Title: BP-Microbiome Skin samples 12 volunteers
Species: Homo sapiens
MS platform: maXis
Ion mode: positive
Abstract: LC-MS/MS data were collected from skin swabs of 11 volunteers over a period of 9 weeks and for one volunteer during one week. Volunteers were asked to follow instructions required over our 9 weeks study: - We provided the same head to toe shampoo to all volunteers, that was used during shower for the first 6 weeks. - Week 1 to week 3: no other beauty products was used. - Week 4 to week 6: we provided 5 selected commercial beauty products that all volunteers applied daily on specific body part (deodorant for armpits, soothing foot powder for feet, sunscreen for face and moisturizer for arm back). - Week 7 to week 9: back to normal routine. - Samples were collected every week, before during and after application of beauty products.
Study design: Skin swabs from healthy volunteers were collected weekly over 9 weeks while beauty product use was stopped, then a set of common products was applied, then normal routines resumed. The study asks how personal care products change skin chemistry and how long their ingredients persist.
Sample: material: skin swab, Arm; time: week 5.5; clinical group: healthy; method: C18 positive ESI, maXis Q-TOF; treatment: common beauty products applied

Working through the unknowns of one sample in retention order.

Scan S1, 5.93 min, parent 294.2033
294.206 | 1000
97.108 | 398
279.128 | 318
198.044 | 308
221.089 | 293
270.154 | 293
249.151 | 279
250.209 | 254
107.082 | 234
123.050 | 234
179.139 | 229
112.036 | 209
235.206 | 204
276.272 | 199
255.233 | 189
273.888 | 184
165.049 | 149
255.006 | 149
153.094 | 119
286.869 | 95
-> Composition C15H29NNaO3+; not identified further. This ion alone may not settle the call. Some main peaks are unassigned, so the spectrum may be mixed.

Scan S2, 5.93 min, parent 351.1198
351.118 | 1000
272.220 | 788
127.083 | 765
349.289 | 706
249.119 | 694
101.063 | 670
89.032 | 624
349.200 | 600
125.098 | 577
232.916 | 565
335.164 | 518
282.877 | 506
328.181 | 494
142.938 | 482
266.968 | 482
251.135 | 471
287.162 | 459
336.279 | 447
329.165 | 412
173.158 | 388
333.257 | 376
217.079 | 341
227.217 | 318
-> Ion formula probably C19H20NaO5+. This ion alone may not settle the call. Some main peaks are unassigned, so the spectrum may be mixed.

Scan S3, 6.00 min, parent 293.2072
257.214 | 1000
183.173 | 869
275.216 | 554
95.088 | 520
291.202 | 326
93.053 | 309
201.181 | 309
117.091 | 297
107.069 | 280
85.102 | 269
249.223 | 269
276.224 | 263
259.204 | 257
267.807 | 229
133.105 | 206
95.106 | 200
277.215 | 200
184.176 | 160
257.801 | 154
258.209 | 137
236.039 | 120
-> Low-mass fragments fit 107.069 C4H11O3+, 85.102 C6H13+. No formula scored well. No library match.

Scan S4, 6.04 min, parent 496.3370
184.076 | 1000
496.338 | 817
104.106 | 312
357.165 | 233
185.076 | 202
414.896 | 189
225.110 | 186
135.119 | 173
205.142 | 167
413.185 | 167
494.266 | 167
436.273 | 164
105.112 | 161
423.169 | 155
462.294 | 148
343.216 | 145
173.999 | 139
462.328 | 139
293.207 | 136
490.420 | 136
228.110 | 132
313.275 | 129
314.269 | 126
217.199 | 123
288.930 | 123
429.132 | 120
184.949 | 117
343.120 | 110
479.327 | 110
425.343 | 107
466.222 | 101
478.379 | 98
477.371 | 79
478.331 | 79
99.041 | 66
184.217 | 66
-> Ion formula probably C24H51NO7P+.

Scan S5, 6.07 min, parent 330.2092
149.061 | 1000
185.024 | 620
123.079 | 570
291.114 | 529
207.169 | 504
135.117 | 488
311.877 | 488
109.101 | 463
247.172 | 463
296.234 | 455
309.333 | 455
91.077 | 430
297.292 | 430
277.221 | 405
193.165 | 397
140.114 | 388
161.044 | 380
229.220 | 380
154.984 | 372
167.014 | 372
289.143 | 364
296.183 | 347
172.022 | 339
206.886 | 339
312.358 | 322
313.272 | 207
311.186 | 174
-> Low-mass fragments fit 135.117 C10H15+, 91.077 C4H11O2+. No formula scored well. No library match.

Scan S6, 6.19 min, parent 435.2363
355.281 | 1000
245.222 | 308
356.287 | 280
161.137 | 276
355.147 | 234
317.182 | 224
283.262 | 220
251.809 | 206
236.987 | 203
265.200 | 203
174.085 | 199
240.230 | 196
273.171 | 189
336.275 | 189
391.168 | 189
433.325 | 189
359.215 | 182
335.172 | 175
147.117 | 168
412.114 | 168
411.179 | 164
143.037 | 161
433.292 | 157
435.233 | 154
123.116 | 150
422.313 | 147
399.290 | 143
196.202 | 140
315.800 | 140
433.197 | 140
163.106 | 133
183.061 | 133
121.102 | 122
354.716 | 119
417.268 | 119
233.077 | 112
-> Ion formula probably C19H40NaO7S+. A better scan would help confirm this.

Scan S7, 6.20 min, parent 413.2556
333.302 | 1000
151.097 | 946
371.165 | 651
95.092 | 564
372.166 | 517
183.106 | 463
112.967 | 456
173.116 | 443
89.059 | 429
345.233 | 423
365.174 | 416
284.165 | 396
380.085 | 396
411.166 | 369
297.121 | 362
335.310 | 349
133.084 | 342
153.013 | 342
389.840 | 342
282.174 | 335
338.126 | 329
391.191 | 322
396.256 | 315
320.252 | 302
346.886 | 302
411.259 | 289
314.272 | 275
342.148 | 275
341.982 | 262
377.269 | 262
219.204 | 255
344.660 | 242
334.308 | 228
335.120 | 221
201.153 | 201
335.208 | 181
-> Ion formula probably C19H41O7S+. A better scan would help confirm this. Some main peaks are unassigned, so the spectrum may be mixed.

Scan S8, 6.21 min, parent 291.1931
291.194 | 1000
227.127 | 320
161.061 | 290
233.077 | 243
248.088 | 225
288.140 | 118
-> Ion formula probably C16H28NaO3+. This ion alone may not settle the call. Some main peaks are unassigned, so the spectrum may be mixed.

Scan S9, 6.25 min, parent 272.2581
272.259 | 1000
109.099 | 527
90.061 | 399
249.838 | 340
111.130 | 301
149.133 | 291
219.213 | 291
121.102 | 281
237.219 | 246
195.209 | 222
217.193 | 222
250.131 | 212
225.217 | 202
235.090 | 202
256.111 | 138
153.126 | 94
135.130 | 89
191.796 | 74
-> Ion formula probably C16H34NO2+. This ion alone may not settle the call. Some main peaks are unassigned, so the spectrum may be mixed.

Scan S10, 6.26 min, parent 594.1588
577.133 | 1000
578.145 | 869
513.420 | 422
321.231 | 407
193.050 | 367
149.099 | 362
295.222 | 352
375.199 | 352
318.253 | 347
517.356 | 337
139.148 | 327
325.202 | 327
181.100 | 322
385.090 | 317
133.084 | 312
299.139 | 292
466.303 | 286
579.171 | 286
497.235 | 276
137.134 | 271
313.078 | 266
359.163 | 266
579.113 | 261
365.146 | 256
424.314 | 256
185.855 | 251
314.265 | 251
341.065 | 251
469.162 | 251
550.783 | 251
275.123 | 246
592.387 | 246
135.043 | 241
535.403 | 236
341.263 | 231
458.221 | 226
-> Precursor loses NH3 to 577.133. Low-mass fragments fit 139.148 C10H19+. No formula scored well. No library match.

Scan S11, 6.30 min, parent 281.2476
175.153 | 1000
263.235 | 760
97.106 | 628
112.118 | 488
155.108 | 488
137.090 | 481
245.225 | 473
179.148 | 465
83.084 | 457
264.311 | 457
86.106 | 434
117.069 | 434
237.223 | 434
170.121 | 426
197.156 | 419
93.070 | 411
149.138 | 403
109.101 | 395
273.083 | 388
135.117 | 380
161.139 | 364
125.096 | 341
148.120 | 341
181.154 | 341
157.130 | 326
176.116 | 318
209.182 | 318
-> Ion formula probably C18H33O2+. Some main peaks are unassigned, so the spectrum may be mixed.

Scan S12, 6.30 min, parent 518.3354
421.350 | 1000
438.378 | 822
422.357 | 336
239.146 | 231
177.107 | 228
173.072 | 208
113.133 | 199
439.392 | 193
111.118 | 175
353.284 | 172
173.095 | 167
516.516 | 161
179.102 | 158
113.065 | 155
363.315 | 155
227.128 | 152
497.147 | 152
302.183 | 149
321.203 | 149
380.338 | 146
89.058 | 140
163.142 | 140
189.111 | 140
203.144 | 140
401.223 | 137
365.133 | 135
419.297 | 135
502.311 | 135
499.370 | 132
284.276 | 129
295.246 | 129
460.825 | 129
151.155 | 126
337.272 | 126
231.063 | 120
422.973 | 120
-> Precursor loses SO3 to 438.378. Low-mass fragments fit 113.133 C8H17+, 111.118 C8H15+. No formula scored well. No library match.

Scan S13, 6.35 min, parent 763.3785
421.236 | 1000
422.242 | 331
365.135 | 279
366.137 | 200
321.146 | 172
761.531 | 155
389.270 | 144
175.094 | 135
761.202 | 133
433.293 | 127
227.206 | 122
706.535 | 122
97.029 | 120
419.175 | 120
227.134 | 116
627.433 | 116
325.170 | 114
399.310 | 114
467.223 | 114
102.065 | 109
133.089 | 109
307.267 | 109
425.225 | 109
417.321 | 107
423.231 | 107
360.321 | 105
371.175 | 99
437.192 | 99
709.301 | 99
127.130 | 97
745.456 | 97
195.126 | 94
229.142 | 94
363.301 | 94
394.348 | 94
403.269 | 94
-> Low-mass fragments fit 102.065 C3H8N3O+, 97.029 C5H5O2+. No formula scored well. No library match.

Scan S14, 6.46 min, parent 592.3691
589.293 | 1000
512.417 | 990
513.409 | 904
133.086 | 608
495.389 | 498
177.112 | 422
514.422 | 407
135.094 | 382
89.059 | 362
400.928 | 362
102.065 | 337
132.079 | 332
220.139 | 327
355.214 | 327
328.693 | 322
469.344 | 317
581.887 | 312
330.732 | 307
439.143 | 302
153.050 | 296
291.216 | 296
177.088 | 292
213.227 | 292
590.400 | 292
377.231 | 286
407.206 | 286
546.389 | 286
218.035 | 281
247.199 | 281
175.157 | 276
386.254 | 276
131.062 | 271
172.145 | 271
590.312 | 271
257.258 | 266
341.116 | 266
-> Ion formula probably C26H58NO11S+. A better scan would help confirm this.

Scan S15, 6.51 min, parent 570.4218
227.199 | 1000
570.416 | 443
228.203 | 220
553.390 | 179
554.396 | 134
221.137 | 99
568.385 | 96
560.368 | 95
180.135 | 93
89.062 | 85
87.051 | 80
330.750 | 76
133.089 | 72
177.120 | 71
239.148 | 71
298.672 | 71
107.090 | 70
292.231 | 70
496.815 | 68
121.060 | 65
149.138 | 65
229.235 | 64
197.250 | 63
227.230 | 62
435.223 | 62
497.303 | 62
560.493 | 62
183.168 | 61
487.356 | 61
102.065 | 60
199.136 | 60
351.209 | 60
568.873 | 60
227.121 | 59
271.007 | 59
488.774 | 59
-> [M+NH4]+ of C28H56O10; probably CCCCCCCCCCCC(=O)OCCOCCOCCOCCOCCOCCOCCOCCO or a near isomer.
Peak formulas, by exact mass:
  570.416: C28H60NO10+ precursor
  553.390: C28H57O10+
  239.148: C10H23O6+
  227.199: C14H27O2+
  221.137: C10H21O5+
Chance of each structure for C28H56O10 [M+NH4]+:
  CCCCCCCCCCCC(=O)OCCOCCOCCOCCOCCOCCOCCOCCO 71%
  none of these 29%

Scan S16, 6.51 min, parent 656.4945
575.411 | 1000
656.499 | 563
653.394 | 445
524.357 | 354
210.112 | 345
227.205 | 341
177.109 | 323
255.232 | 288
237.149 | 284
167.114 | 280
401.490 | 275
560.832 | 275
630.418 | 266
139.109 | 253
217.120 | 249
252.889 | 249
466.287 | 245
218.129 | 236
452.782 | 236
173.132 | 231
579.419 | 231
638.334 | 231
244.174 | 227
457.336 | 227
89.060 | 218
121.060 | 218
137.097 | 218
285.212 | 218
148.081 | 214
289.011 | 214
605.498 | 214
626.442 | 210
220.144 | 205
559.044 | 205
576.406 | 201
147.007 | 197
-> Low-mass fragments fit 137.097 C9H13O+, 89.060 C4H9O2+. Commonly read as 89.060 (polyethylene glycol unit), though other structures fit. No formula scored well. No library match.
